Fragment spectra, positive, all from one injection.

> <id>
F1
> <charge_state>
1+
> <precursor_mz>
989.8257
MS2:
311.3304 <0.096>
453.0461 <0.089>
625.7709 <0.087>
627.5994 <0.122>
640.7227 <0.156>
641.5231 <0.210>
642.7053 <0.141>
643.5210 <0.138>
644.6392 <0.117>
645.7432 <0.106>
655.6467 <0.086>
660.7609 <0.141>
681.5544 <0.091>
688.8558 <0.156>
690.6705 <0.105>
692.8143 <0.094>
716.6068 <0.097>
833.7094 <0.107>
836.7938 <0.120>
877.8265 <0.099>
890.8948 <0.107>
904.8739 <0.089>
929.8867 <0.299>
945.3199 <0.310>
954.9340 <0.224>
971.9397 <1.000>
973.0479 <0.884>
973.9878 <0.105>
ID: Best ion formula, uncertain: C63H109N2O6+. Another ion of the same compound would help confirm this. Much of the strong signal is not assigned to this ion. Retention time: 69.9 min.

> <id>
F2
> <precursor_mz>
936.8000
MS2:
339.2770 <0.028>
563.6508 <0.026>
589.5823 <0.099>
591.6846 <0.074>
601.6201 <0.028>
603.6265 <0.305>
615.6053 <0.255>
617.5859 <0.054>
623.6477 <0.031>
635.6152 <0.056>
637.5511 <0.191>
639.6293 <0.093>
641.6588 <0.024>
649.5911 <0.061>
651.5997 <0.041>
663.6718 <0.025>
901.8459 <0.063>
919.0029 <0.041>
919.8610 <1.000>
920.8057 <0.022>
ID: Best ion formula, uncertain: C60H106NO6+. Much of the strong signal is not assigned to this ion. Retention time: 69.9 min.

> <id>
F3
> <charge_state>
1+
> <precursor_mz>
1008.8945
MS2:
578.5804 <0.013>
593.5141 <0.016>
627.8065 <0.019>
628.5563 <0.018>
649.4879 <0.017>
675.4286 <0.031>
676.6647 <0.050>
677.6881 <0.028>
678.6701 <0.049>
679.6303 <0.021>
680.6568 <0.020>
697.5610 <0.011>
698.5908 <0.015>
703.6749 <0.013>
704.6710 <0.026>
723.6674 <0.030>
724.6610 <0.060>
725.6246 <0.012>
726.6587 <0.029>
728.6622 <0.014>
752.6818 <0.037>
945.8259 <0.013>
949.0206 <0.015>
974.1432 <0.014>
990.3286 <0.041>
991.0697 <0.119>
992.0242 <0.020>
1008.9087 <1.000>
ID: Best ion formula, uncertain: C65H118NO6+. Retention time: 70.7 min.

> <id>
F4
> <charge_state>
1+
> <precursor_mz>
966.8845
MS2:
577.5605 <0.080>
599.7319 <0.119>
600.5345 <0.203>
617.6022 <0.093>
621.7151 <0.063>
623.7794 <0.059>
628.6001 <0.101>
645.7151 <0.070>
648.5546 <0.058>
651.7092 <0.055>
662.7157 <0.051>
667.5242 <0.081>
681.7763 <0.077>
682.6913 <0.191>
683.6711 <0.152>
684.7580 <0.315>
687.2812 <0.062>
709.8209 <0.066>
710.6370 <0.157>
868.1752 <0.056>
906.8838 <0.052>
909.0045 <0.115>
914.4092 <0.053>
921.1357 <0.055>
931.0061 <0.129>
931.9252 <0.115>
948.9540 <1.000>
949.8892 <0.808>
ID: Best ion formula, uncertain: C63H116NO5+. Retention time: 72.8 min.

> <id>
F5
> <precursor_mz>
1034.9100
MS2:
311.2005 <0.037>
649.5562 <0.094> (C44H73O3+)
651.6161 <0.025>
689.6835 <1.000> (C46H89O3+)
690.2966 <0.032>
733.7048 <0.031>
735.7015 <0.074> (C51H91O2+)
761.7437 <0.022>
1001.8588 <0.027>
1017.1022 <0.033>
1017.9883 <0.293>
ID: C67H120NO6+; most likely C67H116O6 as [M+NH4]+. No structure assigned. Class: Glycerolipids. Estimated probability 0.73. Retention time: 72.8 min.

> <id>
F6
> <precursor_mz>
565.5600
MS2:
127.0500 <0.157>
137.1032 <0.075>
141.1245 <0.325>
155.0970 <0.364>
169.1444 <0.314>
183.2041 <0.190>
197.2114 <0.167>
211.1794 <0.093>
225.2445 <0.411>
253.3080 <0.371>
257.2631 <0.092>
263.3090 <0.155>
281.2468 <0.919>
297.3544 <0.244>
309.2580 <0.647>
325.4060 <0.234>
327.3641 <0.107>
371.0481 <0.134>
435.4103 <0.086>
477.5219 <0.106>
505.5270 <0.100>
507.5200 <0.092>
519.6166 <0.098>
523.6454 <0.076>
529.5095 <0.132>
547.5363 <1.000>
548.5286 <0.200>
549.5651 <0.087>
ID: Small ions: 169.1444 C8H17N4+, 127.0500 C5H7N2O2+. Retention time: 72.9 min.

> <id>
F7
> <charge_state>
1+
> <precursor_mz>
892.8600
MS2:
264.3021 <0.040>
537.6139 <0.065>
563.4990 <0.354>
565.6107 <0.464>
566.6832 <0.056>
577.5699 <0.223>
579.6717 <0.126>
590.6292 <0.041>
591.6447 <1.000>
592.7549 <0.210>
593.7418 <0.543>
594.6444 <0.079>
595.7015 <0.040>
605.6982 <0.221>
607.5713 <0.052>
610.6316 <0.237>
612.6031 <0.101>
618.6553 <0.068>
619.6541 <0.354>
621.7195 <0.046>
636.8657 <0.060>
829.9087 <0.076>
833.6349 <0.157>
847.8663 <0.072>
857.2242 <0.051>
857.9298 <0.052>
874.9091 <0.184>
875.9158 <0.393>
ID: Best ion formula, uncertain: C57H112NO5+. The selected precursor is its M+2 isotope peak. Retention time: 72.9 min.

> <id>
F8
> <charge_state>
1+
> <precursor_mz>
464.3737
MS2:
100.0941 <0.031>
123.0788 <0.025>
334.2662 <0.041>
365.2961 <0.041>
401.4060 <0.025>
404.3506 <0.034>
406.3984 <0.020>
418.4928 <0.041>
419.3416 <1.000> (C26H45NO3+•)
429.2687 <0.026>
445.4466 <0.034>
446.5255 <0.325>
447.2397 <0.294>
ID: Best ion formula, uncertain: C28H50NO4+. Estimated probability 0.66. Retention time: 76.2 min.

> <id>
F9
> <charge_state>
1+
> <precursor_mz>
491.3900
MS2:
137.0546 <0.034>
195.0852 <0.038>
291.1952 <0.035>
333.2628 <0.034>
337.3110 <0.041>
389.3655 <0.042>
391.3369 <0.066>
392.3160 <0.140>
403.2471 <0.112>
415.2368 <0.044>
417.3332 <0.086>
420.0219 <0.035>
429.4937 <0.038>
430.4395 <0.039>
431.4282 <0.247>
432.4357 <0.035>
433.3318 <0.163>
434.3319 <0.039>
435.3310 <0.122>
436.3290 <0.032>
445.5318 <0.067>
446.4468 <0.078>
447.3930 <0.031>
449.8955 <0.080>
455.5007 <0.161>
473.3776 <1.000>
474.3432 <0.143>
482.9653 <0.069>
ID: Best ion formula, uncertain: C30H52NO4+. The selected precursor is its M+1 isotope peak. Retention time: 79.3 min.

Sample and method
Species: Mus musculus
MS platform: LTQ Orbitrap Velos
Method: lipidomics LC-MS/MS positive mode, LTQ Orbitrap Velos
Time: 4 days
Material: lung
Title: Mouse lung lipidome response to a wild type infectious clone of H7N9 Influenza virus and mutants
Tags: omics, lipidomics, H7N9
Accession: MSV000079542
